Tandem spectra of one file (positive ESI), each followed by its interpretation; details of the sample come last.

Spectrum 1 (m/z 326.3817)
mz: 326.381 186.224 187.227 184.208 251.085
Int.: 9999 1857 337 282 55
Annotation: Likely Didecyl-dimethylammonium, CCCCCCCCCC[N+](C)(C)CCCCCCCCCC or a close isomer (C22H48N, [M]+). This scan alone may not settle the call. Estimated probability 0.70. Observed at 7.8 min.
Possible structures for C22H48N [M]+ (probability): 0.70 Didecyl-dimethylammonium, CCCCCCCCCC[N+](C)(C)CCCCCCCCCC; 0.03 dimethyl-bis(8-methylnonyl)azanium, CC(C)CCCCCCC[N+](C)(C)CCCCCCCC(C)C; 0.27 not listed

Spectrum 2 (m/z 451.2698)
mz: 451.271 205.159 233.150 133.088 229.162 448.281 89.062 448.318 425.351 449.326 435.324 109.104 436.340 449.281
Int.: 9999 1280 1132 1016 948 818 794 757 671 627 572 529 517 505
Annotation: Best ion formula, uncertain: C23H40NaO7+. Another ion of the same compound would help confirm this. Observed at 7.8 min.

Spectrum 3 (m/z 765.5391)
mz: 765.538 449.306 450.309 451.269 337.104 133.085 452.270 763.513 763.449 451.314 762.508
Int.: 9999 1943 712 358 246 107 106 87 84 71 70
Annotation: Best ion formula, uncertain: C42H79NaO8P+. Another ion of the same compound would help confirm this. Estimated probability 0.78. Observed at 8.0 min.

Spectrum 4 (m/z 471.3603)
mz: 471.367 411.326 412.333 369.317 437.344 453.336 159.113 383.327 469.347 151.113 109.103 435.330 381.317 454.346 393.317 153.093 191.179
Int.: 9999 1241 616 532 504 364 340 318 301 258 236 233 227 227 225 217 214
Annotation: Precursor loses C6H6 to 393.317. Low-mass fragments fit 109.103 C8H13+. Ranked ion formulas (unconfirmed): C29H47N2O3+, score 0.12. Observed at 8.0 min.

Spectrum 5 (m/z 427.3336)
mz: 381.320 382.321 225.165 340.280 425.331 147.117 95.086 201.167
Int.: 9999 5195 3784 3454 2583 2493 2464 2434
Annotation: Low-mass fragments fit 95.086 C7H11+. Ranked ion formulas (unconfirmed): C27H43N2O2+, score 0.24. Observed at 8.0 min.

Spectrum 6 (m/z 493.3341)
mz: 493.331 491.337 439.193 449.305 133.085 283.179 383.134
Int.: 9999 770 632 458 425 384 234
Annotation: Best ion formula, uncertain: C30H46NaO4+. Another ion of the same compound would help confirm this. Observed at 8.0 min.

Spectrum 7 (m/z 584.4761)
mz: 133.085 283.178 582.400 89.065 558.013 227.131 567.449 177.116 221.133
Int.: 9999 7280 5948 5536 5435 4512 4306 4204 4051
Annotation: Precursor loses NH3 to 567.449. Best ion formula, uncertain: C30H66NO9+. Estimated probability 0.80. Observed at 8.1 min.

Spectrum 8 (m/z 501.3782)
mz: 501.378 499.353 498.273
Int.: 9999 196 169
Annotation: Best ion formula, uncertain: C26H54NaO7+. Another ion of the same compound would help confirm this. Observed at 8.1 min.

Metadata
Sample origin: Homo sapiens
Mass spectrometer: maXis
Preparation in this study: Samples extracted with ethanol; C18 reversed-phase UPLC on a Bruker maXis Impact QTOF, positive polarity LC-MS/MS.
Method: C18 RP-UPLC maXis Impact positive mode
Material: skin swab
Clinical group: healthy late preterm infant
Tags: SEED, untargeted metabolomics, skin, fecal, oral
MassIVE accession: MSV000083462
